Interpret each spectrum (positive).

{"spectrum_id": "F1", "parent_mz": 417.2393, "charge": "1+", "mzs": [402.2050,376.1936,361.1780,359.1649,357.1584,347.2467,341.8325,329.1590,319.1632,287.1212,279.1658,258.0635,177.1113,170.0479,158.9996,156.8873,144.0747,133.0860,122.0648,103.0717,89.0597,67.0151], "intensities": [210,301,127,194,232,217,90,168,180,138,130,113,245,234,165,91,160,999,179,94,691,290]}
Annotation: Neutral losses: C4H8 to 361.1780. Fragments with one fitting formula: 133.0860 C6H13O3+, 89.0597 C4H9O2+. Commonly read as 133.0860 (polyethylene glycol unit), 89.0597 (polyethylene glycol unit), though other structures fit. Eluted at 13.2 min.

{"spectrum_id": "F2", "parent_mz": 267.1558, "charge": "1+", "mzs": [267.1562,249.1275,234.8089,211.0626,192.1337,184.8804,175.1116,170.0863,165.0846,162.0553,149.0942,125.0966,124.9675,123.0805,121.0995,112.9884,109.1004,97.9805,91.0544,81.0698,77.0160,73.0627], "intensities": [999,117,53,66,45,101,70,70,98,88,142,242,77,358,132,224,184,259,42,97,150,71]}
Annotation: Fragments with one fitting formula: 125.0966 C8H13O+, 109.1004 C8H13+, 81.0698 C6H9+. Eluted at 13.2 min.

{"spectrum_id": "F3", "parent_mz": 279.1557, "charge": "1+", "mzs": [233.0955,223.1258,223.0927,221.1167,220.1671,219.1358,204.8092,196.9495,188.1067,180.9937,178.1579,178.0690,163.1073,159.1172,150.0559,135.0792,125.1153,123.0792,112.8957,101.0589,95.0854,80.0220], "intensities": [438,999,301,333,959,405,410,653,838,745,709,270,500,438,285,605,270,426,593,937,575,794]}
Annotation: Neutral losses: C4H8 to 223.0927, C2H4O2 to 219.1358. Fragments with one fitting formula: 163.1073 C6H15N2O3+, 95.0854 C7H11+. Eluted at 13.2 min.

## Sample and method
Organism: Homo sapiens
Mass spectrometer: 6540 Q-TOF LC/MS
Preparation in this study: Intracellular metabolites extracted with cold acetonitrile/water and methanol:ACN:water; HSS T3 C18 reversed-phase UPLC, Agilent 6540 Q-TOF, positive mode, data-dependent MS/MS.
Time: 16 h
Material: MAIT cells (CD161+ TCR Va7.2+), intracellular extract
Treatment: IL-12/IL-18 plus anti-CD3/CD28
Data set: Metabolomics Workbench ST001653 - GNPS Mucosal-Associated-Invariant-T (MAIT) cells stimulated with IL-12/IL-12, anti-CD3/CD28 or both for 16 hours
